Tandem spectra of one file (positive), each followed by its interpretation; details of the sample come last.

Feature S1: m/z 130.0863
above 25% of base peak: m/z 84.0809 [C5H10N+ loss of CH2O2]; 130.0862 [C6H12NO2+ (precursor)]
5-25%: m/z 84.0445 [C4H6NO+ loss of C2H6O]
below 5%: m/z 85.0841
-> [M+H]+ of C6H11NO2; best candidate, uncertain: Pipecolic acid, O=C(O)C1CCCCN1. Class: Carboxylic acids and derivatives. Confidence 0.69. RT 0.2 min.
Chance of each structure for C6H11NO2 [M+H]+: Pipecolic acid, O=C(O)C1CCCCN1, p=0.69 | none of these, p=0.31

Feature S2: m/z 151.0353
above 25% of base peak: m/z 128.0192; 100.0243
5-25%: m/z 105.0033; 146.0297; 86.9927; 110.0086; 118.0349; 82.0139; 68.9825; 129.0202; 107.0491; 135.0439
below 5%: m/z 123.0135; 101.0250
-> Probably not a sample metabolite as such: magnesium adduct ion, MgC5H7N2O2+. Confidence 0.79. RT 0.2 min.

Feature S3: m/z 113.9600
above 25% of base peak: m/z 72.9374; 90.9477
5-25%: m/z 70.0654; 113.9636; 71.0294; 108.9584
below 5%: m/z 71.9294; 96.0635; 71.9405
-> Likely inorganic or metal-containing ion. Confidence 0.80. RT 0.2 min.

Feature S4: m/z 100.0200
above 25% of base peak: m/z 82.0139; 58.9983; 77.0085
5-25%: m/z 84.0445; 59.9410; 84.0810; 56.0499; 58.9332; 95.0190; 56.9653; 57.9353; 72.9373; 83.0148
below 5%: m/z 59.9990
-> Not annotated. RT 0.2 min.

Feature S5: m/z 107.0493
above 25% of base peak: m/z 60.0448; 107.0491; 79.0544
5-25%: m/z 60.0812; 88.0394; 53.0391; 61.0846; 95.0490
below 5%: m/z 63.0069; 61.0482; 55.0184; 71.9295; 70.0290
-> Ion formula C7H7O+; adduct and structure open. This scan alone may not settle the call. RT 0.3 min.

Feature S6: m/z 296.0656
above 25% of base peak: m/z 104.1070 [C5H14NO+ choline]; 236.9925 [C5H11KO6P+ (*CCOP(=O)([O-])OCC(O)CO)]
5-25%: m/z 296.0655 [C8H20KNO6P+ (precursor)]; 86.0965 [C5H12N+]
-> Likely Glycero-3-phosphocholine, C[N+](C)(C)CCOP(=O)([O-])OCC(O)CO (C8H20NO6P, [M+K]+). Class: Glycerophospholipids. Confidence 0.87. RT 0.3 min.
Chance of each structure for C8H20NO6P [M+K]+: Glycero-3-phosphocholine, C[N+](C)(C)CCOP(=O)([O-])OCC(O)CO, p=0.87 | none of these, p=0.13

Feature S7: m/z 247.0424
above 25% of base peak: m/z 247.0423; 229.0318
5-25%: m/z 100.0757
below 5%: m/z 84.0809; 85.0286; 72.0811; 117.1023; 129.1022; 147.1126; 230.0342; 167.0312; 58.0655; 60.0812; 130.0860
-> Candidate ion formulas, none certain: C5H15N2O5S2+ 0.19. Losses from the precursor: H2O to 229.0318. Low-mass fragments fit 85.0286 C4H5O2+. RT 0.3 min.

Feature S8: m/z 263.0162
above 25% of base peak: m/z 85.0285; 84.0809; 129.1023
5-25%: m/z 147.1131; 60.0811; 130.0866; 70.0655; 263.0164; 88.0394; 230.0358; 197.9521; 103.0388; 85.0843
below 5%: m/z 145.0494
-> Low-mass fragments fit 103.0388 C4H7O3+, 88.0394 C3H6NO2+, 85.0285 C4H5O2+, 60.0811 C3H10N+. Often a marker: 85.0285 (the acylcarnitine marker); isomers are possible. RT 0.3 min.

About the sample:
Organism: Mus musculus
Mass spectrometer: Q Exactive
Run details: method: C18 reverse phase, positive ESI, Q Exactive; sex: female; material: adrenal gland; extract: methanol-water (1:1)
Data set: ABX 3D Mouse Plates 17-21
